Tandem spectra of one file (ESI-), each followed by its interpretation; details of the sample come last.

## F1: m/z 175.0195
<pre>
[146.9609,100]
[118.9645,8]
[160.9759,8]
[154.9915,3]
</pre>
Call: Reads as inorganic or metal-containing ion. Confidence 0.80. Elutes at 789 s. Energy setting: 30.

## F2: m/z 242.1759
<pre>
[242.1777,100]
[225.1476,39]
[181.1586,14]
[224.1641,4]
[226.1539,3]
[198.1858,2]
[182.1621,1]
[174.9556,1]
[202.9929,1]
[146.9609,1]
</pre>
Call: Mass differences fit NH3 to 225.1476. Tentative formulas, best first: C13H24NO3-, score 0.95. Top candidate: [M-H]- of C13H25NO3. Assuming C13H24NO3-: main product ions: 225.1476 C13H21O3-, 224.1641 C13H22NO2-, 181.1586 C12H21O-. Elutes at 781 s. Energy setting: 30.

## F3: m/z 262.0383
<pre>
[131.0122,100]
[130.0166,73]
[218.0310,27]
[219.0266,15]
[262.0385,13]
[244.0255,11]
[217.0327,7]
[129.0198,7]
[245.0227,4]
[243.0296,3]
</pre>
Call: Reads as metal adduct ion. Confidence 0.60. Elutes at 782 s. Energy setting: 30.

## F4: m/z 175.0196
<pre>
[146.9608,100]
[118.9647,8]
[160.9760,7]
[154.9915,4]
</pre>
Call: Reads as inorganic or metal-containing ion. Confidence 0.80. Elutes at 767 s. Energy setting: 30.

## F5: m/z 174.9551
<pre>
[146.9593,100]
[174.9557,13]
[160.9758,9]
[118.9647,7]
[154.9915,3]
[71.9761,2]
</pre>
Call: Likely calcium adduct ion: CaC3H3O6-. This scan alone may not settle the call. Confidence 0.82. Elutes at 783 s. Energy setting: 30.

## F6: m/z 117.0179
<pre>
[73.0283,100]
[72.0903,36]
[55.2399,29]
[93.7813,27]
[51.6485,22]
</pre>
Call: Reads as inorganic or metal-containing ion. This scan alone may not settle the call. Confidence 0.78. Elutes at 781 s. Energy setting: 30.

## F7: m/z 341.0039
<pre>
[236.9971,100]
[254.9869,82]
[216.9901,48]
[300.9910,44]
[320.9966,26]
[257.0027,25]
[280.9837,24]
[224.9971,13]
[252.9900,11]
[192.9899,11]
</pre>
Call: Reads as metal adduct ion. Confidence 0.52. Elutes at 794 s. Energy setting: 30.

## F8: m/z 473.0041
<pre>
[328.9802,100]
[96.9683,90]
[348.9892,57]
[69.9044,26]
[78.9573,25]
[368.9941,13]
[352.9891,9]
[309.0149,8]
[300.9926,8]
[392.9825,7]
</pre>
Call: Reads as inorganic or metal-containing ion. Confidence 0.80. Elutes at 790 s. Energy setting: 30.

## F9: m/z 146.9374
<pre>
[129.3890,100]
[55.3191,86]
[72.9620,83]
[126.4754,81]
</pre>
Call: Reads as inorganic or metal-containing ion. This scan alone may not settle the call. Confidence 0.78. Elutes at 778 s. Energy setting: 30.

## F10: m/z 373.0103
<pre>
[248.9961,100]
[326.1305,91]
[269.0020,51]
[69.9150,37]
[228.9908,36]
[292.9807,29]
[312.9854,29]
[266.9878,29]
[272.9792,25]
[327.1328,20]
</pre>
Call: Mass differences fit C2H4O2 to 312.9854. Elutes at 773 s. Energy setting: 30.

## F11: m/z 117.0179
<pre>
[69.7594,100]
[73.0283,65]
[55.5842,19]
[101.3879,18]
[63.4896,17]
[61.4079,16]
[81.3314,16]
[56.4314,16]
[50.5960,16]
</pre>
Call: Reads as inorganic or metal-containing ion. This scan alone may not settle the call. Confidence 0.78. Elutes at 793 s. Energy setting: 30.

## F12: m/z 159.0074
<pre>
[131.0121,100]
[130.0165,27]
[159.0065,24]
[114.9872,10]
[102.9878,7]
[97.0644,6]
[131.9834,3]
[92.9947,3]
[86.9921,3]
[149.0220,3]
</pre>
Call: Ion C9H3O3-, likely [M-H]- of C9H4O3; structure open. Confidence 0.84. Elutes at 783 s. Energy setting: 30.

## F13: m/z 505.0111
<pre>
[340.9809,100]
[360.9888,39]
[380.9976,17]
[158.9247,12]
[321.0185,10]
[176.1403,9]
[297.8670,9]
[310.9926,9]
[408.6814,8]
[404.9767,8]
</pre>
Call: Reads as inorganic or metal-containing ion. This scan alone may not settle the call. Confidence 0.78. Elutes at 785 s. Energy setting: 30.

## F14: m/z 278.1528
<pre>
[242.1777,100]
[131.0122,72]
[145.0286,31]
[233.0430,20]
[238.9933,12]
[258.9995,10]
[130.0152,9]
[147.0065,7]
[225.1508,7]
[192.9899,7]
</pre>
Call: Ion formula C13H25ClNO3-; adduct and structure open. Another ion of the same compound would help confirm this. Elutes at 772 s. Energy setting: 30.

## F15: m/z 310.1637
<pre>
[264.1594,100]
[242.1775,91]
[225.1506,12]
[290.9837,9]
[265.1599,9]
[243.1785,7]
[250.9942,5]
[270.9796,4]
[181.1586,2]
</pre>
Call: Ion formula C14H25NNaO5-; adduct and structure open. Another ion of the same compound would help confirm this. Elutes at 772 s. Energy setting: 30.

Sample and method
Sample origin: Homo sapiens
Mass spectrometer: Agilent 6545 QTOF
Sample metadata: extract: 80% methanol; genotype: KDM2B knockdown (shKDM2B); strain: MDA-MB-231; material: breast cancer cells; chromatography: Reversed phase; Agilent InfityLab Poroshell 120 SB-C18 (100 x 2.1mm, 2.7um)
Project: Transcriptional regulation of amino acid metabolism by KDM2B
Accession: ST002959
